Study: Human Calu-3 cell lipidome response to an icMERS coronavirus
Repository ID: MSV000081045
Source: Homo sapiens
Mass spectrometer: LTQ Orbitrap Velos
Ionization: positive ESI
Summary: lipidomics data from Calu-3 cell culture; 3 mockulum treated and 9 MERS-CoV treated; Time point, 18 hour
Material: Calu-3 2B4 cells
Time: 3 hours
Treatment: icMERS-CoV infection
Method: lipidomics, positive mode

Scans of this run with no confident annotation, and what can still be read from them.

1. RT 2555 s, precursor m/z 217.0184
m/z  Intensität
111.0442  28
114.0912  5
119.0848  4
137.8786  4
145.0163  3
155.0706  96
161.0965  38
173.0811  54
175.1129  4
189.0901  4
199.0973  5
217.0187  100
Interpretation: By mass alone: 111.0442 C6H7O2+.

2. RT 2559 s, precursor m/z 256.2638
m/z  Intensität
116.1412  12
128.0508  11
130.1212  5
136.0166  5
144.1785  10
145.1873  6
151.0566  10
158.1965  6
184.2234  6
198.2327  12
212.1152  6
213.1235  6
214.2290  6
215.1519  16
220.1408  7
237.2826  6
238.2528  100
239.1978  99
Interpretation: Tentative composition C16H34NO+.

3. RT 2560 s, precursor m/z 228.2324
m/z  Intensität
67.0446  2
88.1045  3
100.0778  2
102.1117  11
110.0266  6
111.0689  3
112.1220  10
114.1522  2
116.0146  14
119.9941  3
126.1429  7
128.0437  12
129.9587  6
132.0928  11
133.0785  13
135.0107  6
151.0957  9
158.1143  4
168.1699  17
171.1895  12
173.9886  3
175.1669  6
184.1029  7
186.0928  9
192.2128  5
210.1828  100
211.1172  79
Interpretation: Tentative composition C14H30NO+. A better scan would help confirm this.

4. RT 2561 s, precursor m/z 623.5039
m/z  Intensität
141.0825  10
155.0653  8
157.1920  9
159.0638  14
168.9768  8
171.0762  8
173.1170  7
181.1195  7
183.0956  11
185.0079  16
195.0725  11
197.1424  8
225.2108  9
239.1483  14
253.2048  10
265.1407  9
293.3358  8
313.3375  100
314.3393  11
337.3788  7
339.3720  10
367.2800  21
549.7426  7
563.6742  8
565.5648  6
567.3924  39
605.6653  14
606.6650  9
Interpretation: The ion is C41H67O4+. A better scan would help confirm this. Some main peaks are unassigned, so the spectrum may be mixed.

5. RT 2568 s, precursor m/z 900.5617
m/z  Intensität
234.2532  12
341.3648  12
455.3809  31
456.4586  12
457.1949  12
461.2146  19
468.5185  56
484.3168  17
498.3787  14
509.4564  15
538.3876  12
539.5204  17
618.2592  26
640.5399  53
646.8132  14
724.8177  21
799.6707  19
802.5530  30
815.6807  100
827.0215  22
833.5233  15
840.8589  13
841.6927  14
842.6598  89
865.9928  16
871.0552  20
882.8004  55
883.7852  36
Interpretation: Tentative composition C47H83NO13P+. Another ion of the same compound would help confirm this.

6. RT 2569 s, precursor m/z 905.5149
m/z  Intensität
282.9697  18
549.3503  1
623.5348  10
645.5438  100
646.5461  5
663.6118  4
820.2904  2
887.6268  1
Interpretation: A weak lead: PI 38:6, C47H79O13P, [M+Na]+. A better scan would help confirm this. Estimated probability 0.67.

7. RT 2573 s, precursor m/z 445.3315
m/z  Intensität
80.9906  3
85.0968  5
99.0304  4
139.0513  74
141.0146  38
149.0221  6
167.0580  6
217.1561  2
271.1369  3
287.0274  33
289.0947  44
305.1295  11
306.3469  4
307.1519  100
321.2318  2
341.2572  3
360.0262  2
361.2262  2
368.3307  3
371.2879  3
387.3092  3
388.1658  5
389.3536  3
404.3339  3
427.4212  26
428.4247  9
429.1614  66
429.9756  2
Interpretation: Tentative composition C28H45O4+. A better scan would help confirm this. Some main peaks are unassigned, so the spectrum may be mixed.

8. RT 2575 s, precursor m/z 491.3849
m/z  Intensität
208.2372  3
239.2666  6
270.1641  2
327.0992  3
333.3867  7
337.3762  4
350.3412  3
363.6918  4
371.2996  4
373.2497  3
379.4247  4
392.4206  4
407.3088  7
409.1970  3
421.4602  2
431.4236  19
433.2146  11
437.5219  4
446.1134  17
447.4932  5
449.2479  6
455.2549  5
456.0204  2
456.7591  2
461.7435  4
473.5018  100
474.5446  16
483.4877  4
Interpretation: Tentative composition C29H51N2O4+. A better scan would help confirm this. Some main peaks are unassigned, so the spectrum may be mixed.

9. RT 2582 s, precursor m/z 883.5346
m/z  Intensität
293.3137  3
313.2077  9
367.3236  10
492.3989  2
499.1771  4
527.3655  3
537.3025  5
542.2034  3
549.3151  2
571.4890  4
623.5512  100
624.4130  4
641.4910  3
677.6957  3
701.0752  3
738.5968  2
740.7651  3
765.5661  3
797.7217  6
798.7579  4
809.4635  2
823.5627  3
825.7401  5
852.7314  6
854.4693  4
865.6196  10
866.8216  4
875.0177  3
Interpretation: Probably PI 38:6, C47H79O13P, as [M+H]+. A better scan would help confirm this. Estimated probability 0.84.
Annotated peaks: 623.5512 C39H76O3P+ | 537.3025 C22H50O12P+

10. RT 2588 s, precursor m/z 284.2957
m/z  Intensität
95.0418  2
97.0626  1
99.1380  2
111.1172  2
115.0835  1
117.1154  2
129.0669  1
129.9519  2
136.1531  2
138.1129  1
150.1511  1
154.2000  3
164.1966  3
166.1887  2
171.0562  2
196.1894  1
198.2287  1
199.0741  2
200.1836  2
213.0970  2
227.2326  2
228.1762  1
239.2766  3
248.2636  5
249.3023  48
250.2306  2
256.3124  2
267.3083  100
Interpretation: Tentative composition C18H38NO+. A better scan would help confirm this. Some main peaks are unassigned, so the spectrum may be mixed.

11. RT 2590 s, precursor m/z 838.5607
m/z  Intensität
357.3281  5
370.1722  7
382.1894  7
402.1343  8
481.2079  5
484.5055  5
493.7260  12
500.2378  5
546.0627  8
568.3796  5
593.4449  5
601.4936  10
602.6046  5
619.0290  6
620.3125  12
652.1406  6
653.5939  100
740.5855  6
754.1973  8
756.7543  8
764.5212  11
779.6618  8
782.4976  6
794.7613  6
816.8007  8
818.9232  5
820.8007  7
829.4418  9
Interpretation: Tentative composition C46H81NO10P+.

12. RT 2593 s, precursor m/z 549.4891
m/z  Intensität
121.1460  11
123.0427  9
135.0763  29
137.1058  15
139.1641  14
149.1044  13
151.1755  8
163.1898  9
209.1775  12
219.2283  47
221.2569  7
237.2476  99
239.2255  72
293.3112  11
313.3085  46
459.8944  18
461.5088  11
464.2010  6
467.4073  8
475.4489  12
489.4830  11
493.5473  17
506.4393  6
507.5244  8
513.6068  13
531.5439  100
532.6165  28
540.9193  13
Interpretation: The ion is C35H65O4+. A better scan would help confirm this.

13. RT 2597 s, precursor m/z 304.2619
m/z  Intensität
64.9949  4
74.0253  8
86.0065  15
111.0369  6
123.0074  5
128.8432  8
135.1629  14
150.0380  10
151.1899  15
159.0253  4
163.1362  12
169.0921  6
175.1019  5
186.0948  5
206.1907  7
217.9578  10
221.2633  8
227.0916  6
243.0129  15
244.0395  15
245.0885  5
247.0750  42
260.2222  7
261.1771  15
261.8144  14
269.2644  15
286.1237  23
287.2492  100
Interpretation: The ion is C18H35NNaO+. Another ion of the same compound would help confirm this.

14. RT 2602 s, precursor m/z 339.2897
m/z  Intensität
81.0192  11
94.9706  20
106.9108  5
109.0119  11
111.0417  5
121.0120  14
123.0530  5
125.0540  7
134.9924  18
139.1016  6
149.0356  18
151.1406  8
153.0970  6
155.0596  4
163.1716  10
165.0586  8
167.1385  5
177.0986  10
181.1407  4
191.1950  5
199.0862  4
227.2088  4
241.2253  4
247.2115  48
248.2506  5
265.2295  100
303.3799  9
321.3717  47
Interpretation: Tentative composition C21H39O3+. A better scan would help confirm this. Some main peaks are unassigned, so the spectrum may be mixed.

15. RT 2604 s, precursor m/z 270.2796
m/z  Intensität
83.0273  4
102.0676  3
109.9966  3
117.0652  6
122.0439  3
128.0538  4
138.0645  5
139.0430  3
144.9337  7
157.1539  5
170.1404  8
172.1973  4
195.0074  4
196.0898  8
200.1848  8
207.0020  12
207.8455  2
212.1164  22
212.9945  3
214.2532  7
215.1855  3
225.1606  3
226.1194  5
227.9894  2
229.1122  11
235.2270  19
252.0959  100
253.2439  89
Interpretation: Tentative composition C17H36NO+. A better scan would help confirm this.

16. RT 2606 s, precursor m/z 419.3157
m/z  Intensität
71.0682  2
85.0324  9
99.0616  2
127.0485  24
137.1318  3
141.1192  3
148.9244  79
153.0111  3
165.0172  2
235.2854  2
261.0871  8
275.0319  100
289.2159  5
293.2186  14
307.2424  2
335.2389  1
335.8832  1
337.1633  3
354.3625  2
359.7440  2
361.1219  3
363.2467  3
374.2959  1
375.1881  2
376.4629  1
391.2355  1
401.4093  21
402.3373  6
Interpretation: The ion is C26H43O4+. A better scan would help confirm this. Some main peaks are unassigned, so the spectrum may be mixed.

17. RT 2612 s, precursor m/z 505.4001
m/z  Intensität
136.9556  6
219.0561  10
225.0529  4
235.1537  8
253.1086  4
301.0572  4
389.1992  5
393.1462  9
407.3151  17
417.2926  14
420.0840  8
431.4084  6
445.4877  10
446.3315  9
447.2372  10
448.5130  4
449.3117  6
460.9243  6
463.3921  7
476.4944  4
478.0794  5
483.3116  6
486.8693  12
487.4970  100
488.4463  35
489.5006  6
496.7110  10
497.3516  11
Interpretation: Tentative composition C30H53N2O4+. A better scan would help confirm this.

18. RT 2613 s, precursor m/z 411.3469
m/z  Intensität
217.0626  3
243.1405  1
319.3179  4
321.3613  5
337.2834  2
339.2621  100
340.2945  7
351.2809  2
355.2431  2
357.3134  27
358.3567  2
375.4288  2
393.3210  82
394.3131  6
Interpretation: Tentative composition C25H47O4+. A better scan would help confirm this. Some main peaks are unassigned, so the spectrum may be mixed.

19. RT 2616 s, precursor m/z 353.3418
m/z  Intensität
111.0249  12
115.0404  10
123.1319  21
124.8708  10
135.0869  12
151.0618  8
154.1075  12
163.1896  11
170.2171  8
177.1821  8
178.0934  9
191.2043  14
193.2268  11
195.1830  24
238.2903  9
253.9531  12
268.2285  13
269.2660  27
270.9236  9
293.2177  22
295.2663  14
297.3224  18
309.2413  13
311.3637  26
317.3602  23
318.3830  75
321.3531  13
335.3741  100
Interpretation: The ion is C23H45O2+. A better scan would help confirm this. Some main peaks are unassigned, so the spectrum may be mixed.
